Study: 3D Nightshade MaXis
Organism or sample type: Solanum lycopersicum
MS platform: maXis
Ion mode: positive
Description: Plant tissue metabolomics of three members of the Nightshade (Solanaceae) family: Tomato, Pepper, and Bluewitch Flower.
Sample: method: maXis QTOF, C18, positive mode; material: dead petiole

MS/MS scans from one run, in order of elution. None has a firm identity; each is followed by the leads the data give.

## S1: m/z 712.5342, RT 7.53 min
109.1018:7[C8H13+] 159.1162:8[C12H15+] 243.2119:22[C18H27+] 248.2371:8[C17H30N+] 260.2363:100[C18H30N+] 261.2379:24 272.2565:15[C16H34NO2+] 278.2460:16[C18H32NO+] 368.3164:11[C22H42NO3+] 514.4595:11[C34H60NO2+]
Assignment: A weak lead: HexCer 34:3;O3, C40H73NO9, [M+H]+. Confidence 0.87.

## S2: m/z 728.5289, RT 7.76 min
155.1429:21[C10H19O+] 167.1416:34[C11H19O+] 259.2061:21[C18H27O+] 264.2318:22[C17H30NO+] 272.2603:17[C16H34NO2+] 276.2317:100[C18H30NO+] 277.2317:25 294.2421:36[C18H32NO2+] 548.4673:28[C34H62NO4+] 549.4692:18
Assignment: C40H74NO10+; most likely C40H73NO10 as [M+H]+. No structure assigned. Likely class: Sphingolipids. Confidence 0.94.

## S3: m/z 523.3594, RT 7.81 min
168.0658:3 184.1030:2 196.0602:2 211.0941:11[C9H16NaO4+] 214.0702:2 265.1067:2 267.1210:5 313.2722:4[C19H37O3+] 521.3459:5 523.3596:100[C28H52NaO7+ precursor]
Assignment: Tentative composition C28H52NaO7+.

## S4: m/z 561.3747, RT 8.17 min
249.1091:44[C12H18NaO4+] 250.1119:7 305.1357:24 306.1400:3 313.2726:7[C19H37O3+] 314.2764:2 558.3672:2 559.3592:3 559.4082:3 561.3750:100[C31H54NaO7+ precursor]
Assignment: Tentative composition C31H54NaO7+. Confidence 0.74.

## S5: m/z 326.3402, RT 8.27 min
102.0900:3[C5H12NO+] 158.1530:5[C9H20NO+] 256.2621:50[C16H34NO+ (C5H10 lost)] 257.2673:13 324.3260:6 326.3407:100[C21H44NO+ precursor]
Assignment: C21H44NO+; most likely C21H43NO as [M+H]+. No structure assigned. Likely class: Fatty Acyls. Confidence 0.99.
Structure candidates for C21H43NO [M+H]+, most likely first: amylamine-C16:0, CCCCCCCCCCCCCCCC(=O)NCCCCC: 0.16 | N-(3-methylbutyl)hexadecanamide, CCCCCCCCCCCCCCCC(=O)NCCC(C)C: 0.10 | CCCCCCCCCCCCCCCC(=O)NCC(C)CC (in silico): 0.06 | none of these: 0.68
